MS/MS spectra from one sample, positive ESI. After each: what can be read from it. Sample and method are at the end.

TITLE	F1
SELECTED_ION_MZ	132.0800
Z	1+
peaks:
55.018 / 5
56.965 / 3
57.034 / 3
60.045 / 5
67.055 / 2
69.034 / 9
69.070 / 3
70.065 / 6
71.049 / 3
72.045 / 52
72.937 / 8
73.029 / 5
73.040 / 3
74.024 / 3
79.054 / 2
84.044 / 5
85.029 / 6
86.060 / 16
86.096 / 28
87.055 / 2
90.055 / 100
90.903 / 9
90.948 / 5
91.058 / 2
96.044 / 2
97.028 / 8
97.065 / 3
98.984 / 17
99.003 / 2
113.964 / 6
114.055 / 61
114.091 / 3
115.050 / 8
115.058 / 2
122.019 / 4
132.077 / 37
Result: Best ion formula, uncertain: C9H10N+. This spectrum alone may not be enough to confirm it. Some main peaks are unassigned, so the spectrum may be mixed. Eluted at 0.3 min.

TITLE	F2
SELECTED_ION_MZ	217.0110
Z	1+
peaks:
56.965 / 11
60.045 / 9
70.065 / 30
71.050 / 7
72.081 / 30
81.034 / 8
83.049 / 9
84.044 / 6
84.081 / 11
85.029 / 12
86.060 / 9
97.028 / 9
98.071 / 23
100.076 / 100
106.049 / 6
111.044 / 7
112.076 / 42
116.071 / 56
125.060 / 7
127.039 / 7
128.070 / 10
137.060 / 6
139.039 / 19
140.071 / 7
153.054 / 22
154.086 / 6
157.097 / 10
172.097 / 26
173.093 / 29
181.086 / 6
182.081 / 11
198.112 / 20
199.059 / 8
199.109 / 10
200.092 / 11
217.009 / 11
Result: Low-mass fragments fit 84.044 C4H6NO+, 81.034 C5H5O+, 60.045 C2H6NO+. Eluted at 0.4 min.

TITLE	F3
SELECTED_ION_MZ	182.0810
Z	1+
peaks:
69.034 / 6 "C4H5O+"
72.937 / 7
73.029 / 2
80.050 / 3
83.049 / 3
87.044 / 86 "C4H7O2+ (loss of C5H5NO)"
88.047 / 1
90.948 / 4
96.044 / 90 "C5H6NO+ (loss of C4H6O2)"
97.048 / 3
98.984 / 3
99.044 / 2
108.044 / 3
113.964 / 50
116.966 / 4
118.065 / 7 "C8H8N+ (loss of CH2O2 + H2O)"
120.081 / 3
122.060 / 6 "C7H8NO+ (loss of C2H4O2)"
124.039 / 3
130.982 / 4
131.974 / 27
136.076 / 10 "C8H10NO+ tyrosine immonium"
138.055 / 2
141.959 / 10
144.997 / 3
146.060 / 8 "C9H8NO+ (loss of 2 H2O)"
154.050 / 6 "C7H8NO3+ (loss of C2H4)"
159.013 / 19
159.969 / 16
163.086 / 2
164.071 / 35 "C9H10NO2+ (loss of H2O)"
164.107 / 2
172.952 / 6
176.945 / 3
176.974 / 3
182.081 / 100 "C9H12NO3+ precursor"
Result: Likely Tyrosine, NC(Cc1ccc(O)cc1)C(=O)O (C9H11NO3, [M+H]+). This scan alone may not settle the call. Estimated probability 0.71. Eluted at 0.3 min.
Chance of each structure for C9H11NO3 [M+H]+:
Tyrosine, NC(Cc1ccc(O)cc1)C(=O)O (0.71)
something else (0.29)

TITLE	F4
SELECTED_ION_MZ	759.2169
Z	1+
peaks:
63.934 / 5
252.221 / 6
271.078 / 6 "C10H16NaO7+"
285.942 / 6
287.073 / 7 "C10H16NaO8+"
305.084 / 77 "C10H18NaO9+"
345.081 / 8 "C14H17O10+"
477.119 / 13 "C17H26NaO14+"
569.170 / 65
759.217 / 100 "C27H44NaO23+ precursor"
Result: Ion C27H44NaO23+, likely [M+Na]+ of C27H44O23; structure open. Estimated probability 0.74. Eluted at 0.3 min.
Chance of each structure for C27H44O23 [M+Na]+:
COC1C(C(=O)O)OC(OC2C(OC3COC(OC4COC(OC5COC(O)C(O)C5O)C(O)C4O)C(O)C3O)OCC(O)C2O)C(O)C1O (0.13)
something else (0.87)

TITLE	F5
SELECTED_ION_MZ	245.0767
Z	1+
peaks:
69.034 / 13 "C4H5O+"
70.065 / 9 "C4H8N+"
74.024 / 9 "C2H4NO2+"
81.034 / 15 "C5H5O+"
83.049 / 11 "C5H7O+"
84.044 / 92 "C4H6NO+"
84.081 / 9 "C5H10N+"
85.029 / 19 "C4H5O2+"
86.096 / 7
88.039 / 29 "C3H6NO2+"
95.049 / 11 "C6H7O+"
97.028 / 8 "C5H5O2+"
99.044 / 7 "C5H7O2+"
109.028 / 7 "C6H5O2+"
109.064 / 9 "C7H9O+"
111.044 / 8 "C6H7O2+"
116.034 / 17 "C4H6NO3+"
116.070 / 10 "C5H10NO2+"
121.065 / 8 "C8H9O+"
125.059 / 10 "C7H9O2+"
128.070 / 7 "C6H10NO2+"
130.086 / 7 "C6H12NO2+"
134.045 / 100 "C4H8NO4+"
137.060 / 48 "C8H9O2+"
149.059 / 7
153.054 / 15 "C8H9O3+ (loss of CH4N2O3)"
163.075 / 10
167.070 / 7
179.070 / 10
181.062 / 17 "C8H9N2O3+ (loss of CH2O2 + H2O)"
181.085 / 7
182.044 / 7 "C8H8NO4+ (loss of CH5NO2)"
209.080 / 12
227.067 / 9 "C9H11N2O5+ (loss of H2O)"
227.091 / 25
245.078 / 8 "C9H13N2O6+ precursor"
Result: [M+H]+ of C9H12N2O6; a weak lead is PyroGlu-Asp, O=C(O)CC(NC(=O)C1CCC(=O)N1)C(=O)O or something close to it. Estimated probability 0.51. Eluted at 0.4 min.
Chance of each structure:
PyroGlu-Asp, O=C(O)CC(NC(=O)C1CCC(=O)N1)C(=O)O as [M+H]+ (0.36)
NC(CCC(=O)O)C(=O)NC(CC(=O)O)C(=O)O as [M+H-H2O]+ (0.04)
something else (0.60)

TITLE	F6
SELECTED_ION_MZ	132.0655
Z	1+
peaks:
55.018 / 6 "C3H3O+ (loss of C2H7NO2)"
56.965 / 4
57.034 / 2
60.045 / 3
67.055 / 3
69.034 / 7 "C4H5O+ (loss of CH5NO2)"
69.070 / 8
70.066 / 1
71.049 / 6 "C4H7O+ (loss of CH3NO2)"
72.045 / 58 "C3H6NO+ (loss of C2H4O2)"
72.937 / 11
73.029 / 5 "C3H5O2+ (loss of C2H5NO)"
79.054 / 2
84.045 / 3
85.029 / 4 "C4H5O2+ (loss of CH5NO)"
85.048 / 2
85.065 / 2
86.060 / 12 "C4H8NO+ (loss of CH2O2)"
86.097 / 100
87.044 / 3
87.100 / 2
88.023 / 2
90.055 / 54 "C3H8NO2+ (loss of C2H2O)"
90.903 / 4
90.948 / 6
97.028 / 5 "C5H5O2+ (loss of H2O + NH3)"
98.984 / 2
99.003 / 2
108.958 / 2
113.060 / 2
113.964 / 7
114.055 / 60 "C5H8NO2+ (loss of H2O)"
115.050 / 2
115.059 / 2
122.019 / 5
132.066 / 2 "C5H10NO3+ precursor"
Result: Ion C5H10NO3+, likely [M+H]+ of C5H9NO3; structure open. Likely class: Carboxylic acids and derivatives. Estimated probability 0.94. Eluted at 0.3 min.
Chance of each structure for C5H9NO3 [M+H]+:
N-Acetyl-beta-alanine, CC(=O)NCCC(=O)O (0.25)
N-acetylalanine, CC(=O)NC(C)C(=O)O (0.24)
N-acetyl-2-hydroxypropanamide, CC(=O)NC(=O)C(C)O (0.04)
something else (0.47)

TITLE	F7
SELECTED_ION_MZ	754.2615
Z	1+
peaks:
57.034 / 3
61.029 / 1
69.034 / 16 "C4H5O+"
71.013 / 2
73.029 / 11 "C3H5O2+"
85.028 / 27 "C4H5O2+"
97.028 / 100 "C5H5O2+"
98.032 / 1
111.044 / 3
113.023 / 3
115.039 / 36 "C5H7O3+"
127.038 / 1
129.055 / 7 "C6H9O3+"
131.034 / 4
133.049 / 3
135.043 / 1
139.039 / 3
141.018 / 7 "C6H5O4+"
149.045 / 3
157.050 / 4 "C7H9O4+"
173.044 / 1
191.054 / 1
211.060 / 18 "C10H11O5+"
229.071 / 10 "C10H13O6+"
231.087 / 4 "C10H15O6+"
233.065 / 1
247.081 / 1
255.050 / 46 "C11H11O7+"
256.054 / 4
265.092 / 6 "C10H17O8+"
269.065 / 3
273.061 / 4
287.078 / 5
305.086 / 3
323.095 / 7 "C12H19O10+"
447.347 / 3
Result: [M+NH4]+ of C27H44O23; a weak lead is COC1C(C(=O)O)OC(OC2C(OC3COC(OC4COC(O)C(O)C4O)C(O)C3O)OCC(OC3OCC(O)C(O)C3O)C2O)C(O)C1O or something close to it. Likely class: Organooxygen compounds. Estimated probability 0.52. Eluted at 0.4 min.
Chance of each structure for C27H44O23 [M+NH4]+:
COC1C(C(=O)O)OC(OC2C(OC3COC(OC4COC(O)C(O)C4O)C(O)C3O)OCC(OC3OCC(O)C(O)C3O)C2O)C(O)C1O (0.17)
COC1C(C(=O)O)OC(O)C(OC2OCC(OC3OCC(OC4OCC(OC5OCC(O)C(O)C5O)C(O)C4O)C(O)C3O)C(O)C2O)C1O (0.03)
COC1C(C(=O)O)OC(OC2C(OC3COC(OC4COC(OC5COC(O)C(O)C5O)C(O)C4O)C(O)C3O)OCC(O)C2O)C(O)C1O (0.03)
something else (0.77)

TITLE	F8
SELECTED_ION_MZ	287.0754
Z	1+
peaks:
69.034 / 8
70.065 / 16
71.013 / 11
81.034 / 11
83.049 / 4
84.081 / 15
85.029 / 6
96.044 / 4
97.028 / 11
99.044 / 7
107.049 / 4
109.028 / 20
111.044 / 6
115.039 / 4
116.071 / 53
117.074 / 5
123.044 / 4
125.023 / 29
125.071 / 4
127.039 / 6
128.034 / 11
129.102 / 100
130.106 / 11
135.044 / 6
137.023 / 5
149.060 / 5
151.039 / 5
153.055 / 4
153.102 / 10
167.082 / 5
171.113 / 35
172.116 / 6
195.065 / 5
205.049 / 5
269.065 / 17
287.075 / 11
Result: Neutral losses: H2O to 269.065, C6H10O5 to 125.023. Low-mass fragments fit 167.082 C8H11N2O2+, 128.034 C5H6NO3+, 125.023 C6H5O3+, 116.071 C5H10NO2+, 109.028 C6H5O2+, 99.044 C5H7O2+, 85.029 C4H5O2+, 84.081 C5H10N+, 81.034 C5H5O+, 71.013 C3H3O2+, 70.065 C4H8N+, 69.034 C4H5O+. Eluted at 0.4 min.

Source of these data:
Sample origin: Homo sapiens
Instrument: Q Exactive
Preparation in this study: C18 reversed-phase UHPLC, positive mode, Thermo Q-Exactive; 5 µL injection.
Run details: method: C18 reversed-phase, positive mode, Q Exactive; time: 19:00
Data set: SEED - - part 1 Jan 2018
Repository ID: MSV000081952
